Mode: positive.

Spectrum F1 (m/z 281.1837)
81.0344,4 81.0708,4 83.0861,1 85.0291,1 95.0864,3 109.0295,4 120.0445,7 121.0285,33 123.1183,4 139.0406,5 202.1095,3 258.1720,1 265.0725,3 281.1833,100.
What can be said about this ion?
[M+Na]+ of C13H26N2O3; probably Leu-leu-ome, COC(=O)C(CC(C)C)NC(=O)C(N)CC(C)C or a near isomer. Class: Carboxylic acids and derivatives. This ion alone may not settle the call. Retention time: 158 s.
Peak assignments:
- 281.1833 C13H26N2NaO3+ precursor
- 121.0285 C7H5O2+
- 120.0445 C7H6NO+
- 109.0295 C6H5O2+
- 95.0864 C7H11+
- 85.0291 C4H5O2+
- 83.0861 C6H11+
- 81.0708 C6H9+
- 81.0344 C5H5O+

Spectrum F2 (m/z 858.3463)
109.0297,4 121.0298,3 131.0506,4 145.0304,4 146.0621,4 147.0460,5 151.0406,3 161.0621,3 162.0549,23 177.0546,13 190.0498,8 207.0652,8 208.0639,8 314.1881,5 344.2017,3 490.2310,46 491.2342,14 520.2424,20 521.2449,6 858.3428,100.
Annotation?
Best ion formula, uncertain: C43H53N3NaO14+. This ion alone may not settle the call. Retention time: 164 s.
Peak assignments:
- 858.3428 C43H53N3NaO14+ precursor
- 208.0639 C13H8N2O+•
- 207.0652 C11H11O4+
- 190.0498 C10H8NO3+
- 177.0546 C10H9O3+
- 162.0549 C9H8NO2+

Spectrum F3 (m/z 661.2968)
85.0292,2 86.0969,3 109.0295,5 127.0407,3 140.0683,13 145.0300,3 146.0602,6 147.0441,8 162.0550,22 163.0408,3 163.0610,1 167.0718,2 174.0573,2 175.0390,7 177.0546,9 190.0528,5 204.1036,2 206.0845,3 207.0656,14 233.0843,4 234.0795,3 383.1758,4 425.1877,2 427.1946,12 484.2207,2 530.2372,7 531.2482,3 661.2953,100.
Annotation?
Ion C32H42N6NaO8+, likely [M+Na]+ of C32H42N6O8; structure open. Class: Polypeptides. This ion alone may not settle the call. Retention time: 159 s.
Peak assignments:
- 661.2953 C32H42N6NaO8+ precursor
- 383.1758 C25H23N2O2+
- 234.0795 C15H10N2O+•
- 206.0845 C14H10N2+•
- 177.0546 C10H9O3+
- 175.0390 C10H7O3+
- 162.0550 C9H8NO2+
- 147.0441 C9H7O2+
- 146.0602 C9H8NO+
- 140.0683 C5H11NNaO2+
- 86.0969 C5H12N+
- 85.0292 C4H5O2+

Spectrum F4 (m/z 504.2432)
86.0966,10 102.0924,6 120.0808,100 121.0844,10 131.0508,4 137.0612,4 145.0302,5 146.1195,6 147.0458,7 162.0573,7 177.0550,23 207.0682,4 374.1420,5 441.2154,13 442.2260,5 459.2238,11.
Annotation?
Mass differences fit CH3NO to 459.2238. Small ions: 120.0808 C8H10N+, 86.0966 C5H12N+. Retention time: 162 s.

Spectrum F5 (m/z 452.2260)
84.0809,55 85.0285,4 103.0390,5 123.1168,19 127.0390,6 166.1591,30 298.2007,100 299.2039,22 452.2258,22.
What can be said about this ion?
[M+Na]+ of C21H35NO8; best candidate, uncertain: COC(=O)CCC(=O)OCCN1C(C)(C)CC(OC(=O)CCC(=O)OC)CC1(C)C. Retention time: 155 s.
Ranked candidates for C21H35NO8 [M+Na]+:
- COC(=O)CCC(=O)OCCN1C(C)(C)CC(OC(=O)CCC(=O)OC)CC1(C)C (0.52)
- something else (0.48)
Peak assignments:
- 452.2258 C21H35NNaO8+ precursor
- 166.1591 C11H20N+
- 127.0390 C6H7O3+
- 123.1168 C9H15+
- 103.0390 C4H7O3+
- 85.0285 C4H5O2+
- 84.0809 C5H10N+

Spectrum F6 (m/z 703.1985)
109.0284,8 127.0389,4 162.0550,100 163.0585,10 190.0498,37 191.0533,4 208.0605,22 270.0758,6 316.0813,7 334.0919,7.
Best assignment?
Tentative formulas, best first: C29H39N2O16S+, score 0.08. Retention time: 158 s.

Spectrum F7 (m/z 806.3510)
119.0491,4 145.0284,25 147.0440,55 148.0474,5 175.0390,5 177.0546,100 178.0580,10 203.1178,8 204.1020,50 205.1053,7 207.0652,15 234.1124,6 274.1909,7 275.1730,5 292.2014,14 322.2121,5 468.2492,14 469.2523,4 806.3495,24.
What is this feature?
Ion C42H52N3O13+, likely [M+H]+ of C42H51N3O13; structure open. A better scan would help confirm this. Retention time: 164 s.
Peak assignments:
- 806.3495 C42H52N3O13+ precursor
- 468.2492 C26H34N3O5+
- 322.2121 C17H28N3O3+
- 292.2014 C16H26N3O2+
- 274.1909 C16H24N3O+
- 234.1124 C13H16NO3+
- 207.0652 C11H11O4+
- 204.1020 C12H14NO2+
- 203.1178 C12H15N2O+
- 177.0546 C10H9O3+
- 175.0390 C10H7O3+
- 147.0440 C9H7O2+
- 145.0284 C9H5O2+
- 119.0491 C8H7O+

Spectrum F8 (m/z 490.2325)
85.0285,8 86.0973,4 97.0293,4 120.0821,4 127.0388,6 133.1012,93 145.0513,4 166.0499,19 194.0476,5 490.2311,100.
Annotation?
Ion C26H33N3NaO5+, likely [M+Na]+ of C26H33N3O5; structure open. A better scan would help confirm this. Retention time: 158 s.
Ranked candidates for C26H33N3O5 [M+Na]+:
- COc1cc(C=CC(=O)N(CCCCN)CCCNC(=O)C=Cc2ccc(O)cc2)ccc1O (0.06)
- COc1cc(C=CC(=O)N(CCCN)CCCCNC(=O)C=Cc2ccc(O)cc2)ccc1O (0.04)
- COc1cc(C=CC(=O)N(CCCCNCCCN)C(=O)C=Cc2ccc(O)cc2)ccc1O (in silico) (0.03)
- COc1cc(C=CC(=O)NCCCCN(CCCN)C(=O)C=Cc2ccc(O)cc2)ccc1O (0.03)
- COc1cc(C=CC(=O)NCCCN(CCCCN)C(=O)C=Cc2ccc(O)cc2)ccc1O (0.03)
- something else (0.81)
Peak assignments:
- 490.2311 C26H33N3NaO5+ precursor
- 166.0499 C8H8NO3+
- 133.1012 C10H13+
- 127.0388 C6H7O3+
- 97.0293 C5H5O2+
- 86.0973 C5H12N+
- 85.0285 C4H5O2+

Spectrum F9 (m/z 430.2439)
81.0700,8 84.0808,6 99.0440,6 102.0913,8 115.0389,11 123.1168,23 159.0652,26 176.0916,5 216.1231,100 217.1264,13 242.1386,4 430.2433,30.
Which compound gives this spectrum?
Likely COC(=O)CCC(=O)OCCN1C(C)(C)CC(OC(=O)CCC(=O)OC)CC1(C)C (C21H35NO8, [M+H]+). Class: Carboxylic acids and derivatives. Retention time: 155 s.
Ranked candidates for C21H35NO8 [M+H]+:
- COC(=O)CCC(=O)OCCN1C(C)(C)CC(OC(=O)CCC(=O)OC)CC1(C)C (0.78)
- something else (0.22)
Peak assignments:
- 430.2433 C21H36NO8+ precursor
- 242.1386 C12H20NO4+
- 216.1231 C10H18NO4+
- 176.0916 C7H14NO4+
- 159.0652 C7H11O4+ (piece *CCOC(=O)CCC(=O)OC)
- 123.1168 C9H15+
- 115.0389 C5H7O3+ (piece *C(=O)CCC(=O)OC)
- 102.0913 C5H12NO+
- 99.0440 C5H7O2+
- 84.0808 C5H10N+ tetrahydropyridinium (piperidine type)
- 81.0700 C6H9+

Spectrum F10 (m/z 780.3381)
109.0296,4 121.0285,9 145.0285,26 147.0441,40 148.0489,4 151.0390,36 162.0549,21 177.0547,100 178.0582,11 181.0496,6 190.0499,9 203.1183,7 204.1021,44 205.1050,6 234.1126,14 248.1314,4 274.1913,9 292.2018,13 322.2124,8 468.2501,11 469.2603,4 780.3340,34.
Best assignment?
Best ion formula, uncertain: C40H50N3O13+. Retention time: 157 s.
Peak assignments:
- 780.3340 C40H50N3O13+ precursor
- 469.2603 C28H37O6+
- 468.2501 C26H34N3O5+
- 322.2124 C17H28N3O3+
- 292.2018 C16H26N3O2+
- 274.1913 C16H24N3O+
- 234.1126 C13H16NO3+
- 204.1021 C12H14NO2+
- 203.1183 C12H15N2O+
- 190.0499 C10H8NO3+
- 181.0496 C9H9O4+
- 177.0547 C10H9O3+
- 162.0549 C9H8NO2+
- 151.0390 C8H7O3+
- 147.0441 C9H7O2+
- 145.0285 C9H5O2+
- 121.0285 C7H5O2+

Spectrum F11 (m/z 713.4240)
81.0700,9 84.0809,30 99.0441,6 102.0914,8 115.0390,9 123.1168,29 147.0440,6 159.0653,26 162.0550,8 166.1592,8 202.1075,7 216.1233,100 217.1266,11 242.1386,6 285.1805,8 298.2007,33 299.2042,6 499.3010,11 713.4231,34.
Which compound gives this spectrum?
Best ion formula, uncertain: C36H61N2O12+. Retention time: 160 s.
Peak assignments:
- 713.4231 C36H61N2O12+ precursor
- 499.3010 C25H43N2O8+
- 298.2007 C16H28NO4+
- 285.1805 C14H25N2O4+
- 242.1386 C12H20NO4+
- 216.1233 C10H18NO4+
- 202.1075 C9H16NO4+
- 166.1592 C11H20N+
- 162.0550 C9H8NO2+
- 159.0653 C7H11O4+
- 147.0440 C9H7O2+
- 123.1168 C9H15+
- 115.0390 C5H7O3+
- 102.0914 C5H12NO+
- 99.0441 C5H7O2+
- 84.0809 C5H10N+
- 81.0700 C6H9+

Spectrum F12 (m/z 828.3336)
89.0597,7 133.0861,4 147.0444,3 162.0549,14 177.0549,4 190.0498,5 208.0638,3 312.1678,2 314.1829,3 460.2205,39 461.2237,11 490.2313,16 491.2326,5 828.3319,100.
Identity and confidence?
Ion C42H51N3NaO13+, likely [M+Na]+ of C42H51N3O13; structure open. This ion alone may not settle the call. Retention time: 163 s.
Peak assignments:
- 828.3319 C42H51N3NaO13+ precursor
- 312.1678 C16H23N3NaO2+
- 190.0498 C10H8NO3+
- 177.0549 C10H9O3+
- 162.0549 C9H8NO2+
- 147.0444 C9H7O2+
- 133.0861 C6H13O3+
- 89.0597 C4H9O2+

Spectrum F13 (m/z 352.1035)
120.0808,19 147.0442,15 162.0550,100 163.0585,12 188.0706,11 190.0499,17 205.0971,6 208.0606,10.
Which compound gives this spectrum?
Ion formula C16H18NO8+; adduct and structure open. A better scan would help confirm this. Retention time: 154 s.
Peak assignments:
- 208.0606 C10H10NO4+
- 190.0499 C10H8NO3+
- 188.0706 C11H10NO2+
- 162.0550 C9H8NO2+
- 147.0442 C9H7O2+
- 120.0808 C8H10N+

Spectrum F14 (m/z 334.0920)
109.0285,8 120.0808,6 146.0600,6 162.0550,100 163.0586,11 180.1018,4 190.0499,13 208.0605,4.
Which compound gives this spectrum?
Best ion formula, uncertain: C16H16NO7+. Retention time: 154 s.
Peak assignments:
- 208.0605 C10H10NO4+
- 190.0499 C10H8NO3+
- 162.0550 C9H8NO2+
- 146.0600 C9H8NO+
- 120.0808 C8H10N+
- 109.0285 C6H5O2+

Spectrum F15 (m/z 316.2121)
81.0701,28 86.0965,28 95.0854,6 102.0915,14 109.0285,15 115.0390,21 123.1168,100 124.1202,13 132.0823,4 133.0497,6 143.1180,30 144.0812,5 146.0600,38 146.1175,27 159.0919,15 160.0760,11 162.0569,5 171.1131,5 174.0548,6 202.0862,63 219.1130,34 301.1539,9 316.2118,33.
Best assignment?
Best ion formula, uncertain: C16H30NO5+. Retention time: 161 s.
Peak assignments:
- 316.2118 C16H30NO5+ precursor
- 160.0760 C10H10NO+
- 146.1175 C7H16NO2+
- 146.0600 C9H8NO+
- 144.0812 C10H10N+
- 133.0497 C5H9O4+
- 123.1168 C9H15+
- 115.0390 C5H7O3+
- 109.0285 C6H5O2+
- 102.0915 C5H12NO+
- 95.0854 C7H11+
- 86.0965 C5H12N+
- 81.0701 C6H9+

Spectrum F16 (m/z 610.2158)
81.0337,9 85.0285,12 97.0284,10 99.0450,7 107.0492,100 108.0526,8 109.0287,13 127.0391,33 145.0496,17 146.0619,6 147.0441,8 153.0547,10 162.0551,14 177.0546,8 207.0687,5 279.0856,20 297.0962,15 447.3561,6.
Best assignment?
Best ion formula, uncertain: C28H36NO14+. Retention time: 161 s.
Peak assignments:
- 297.0962 C14H17O7+
- 279.0856 C14H15O6+
- 177.0546 C10H9O3+
- 162.0551 C9H8NO2+
- 153.0547 C8H9O3+
- 147.0441 C9H7O2+
- 145.0496 C6H9O4+
- 127.0391 C6H7O3+
- 109.0287 C6H5O2+
- 107.0492 C7H7O+
- 99.0450 C5H7O2+
- 97.0284 C5H5O2+
- 85.0285 C4H5O2+
- 81.0337 C5H5O+

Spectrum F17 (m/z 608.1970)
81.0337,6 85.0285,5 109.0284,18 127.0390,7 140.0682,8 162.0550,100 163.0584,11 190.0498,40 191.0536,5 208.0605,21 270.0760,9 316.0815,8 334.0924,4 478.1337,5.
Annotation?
Best ion formula, uncertain: C28H34NO14+. A better scan would help confirm this. Retention time: 155 s.
Peak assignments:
- 478.1337 C22H24NO11+
- 334.0924 C16H16NO7+
- 316.0815 C16H14NO6+
- 270.0760 C15H12NO4+
- 208.0605 C10H10NO4+
- 190.0498 C10H8NO3+
- 162.0550 C9H8NO2+
- 127.0390 C6H7O3+
- 109.0284 C6H5O2+
- 85.0285 C4H5O2+
- 81.0337 C5H5O+

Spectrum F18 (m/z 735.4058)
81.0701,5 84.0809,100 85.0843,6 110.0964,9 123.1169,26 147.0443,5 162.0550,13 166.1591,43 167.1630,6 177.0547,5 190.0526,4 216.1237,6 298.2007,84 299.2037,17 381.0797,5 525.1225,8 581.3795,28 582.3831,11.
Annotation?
Small ions: 166.1591 C11H20N+, 123.1169 C9H15+, 110.0964 C7H12N+, 84.0809 C5H10N+. Retention time: 161 s.

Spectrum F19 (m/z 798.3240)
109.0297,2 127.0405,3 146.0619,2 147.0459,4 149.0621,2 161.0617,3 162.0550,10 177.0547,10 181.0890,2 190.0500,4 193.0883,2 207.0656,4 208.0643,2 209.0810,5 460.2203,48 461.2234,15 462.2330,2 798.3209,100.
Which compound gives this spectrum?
Ion C41H49N3NaO12+, likely [M+Na]+ of C41H49N3O12; structure open. This ion alone may not settle the call. Retention time: 165 s.
Peak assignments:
- 798.3209 C41H49N3NaO12+ precursor
- 209.0810 C11H13O4+
- 207.0656 C11H11O4+
- 190.0500 C10H8NO3+
- 177.0547 C10H9O3+
- 162.0550 C9H8NO2+

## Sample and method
Organism: Zea mays with Bacillus subtilis
MS platform: Q-Exactive
Preparation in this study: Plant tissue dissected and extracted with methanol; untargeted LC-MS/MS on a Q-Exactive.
Material: corn plant tissue
Treatment: Bacillus subtilis inoculation
Extract: methanol
Title: Corn-Bacillus Interaction V
MassIVE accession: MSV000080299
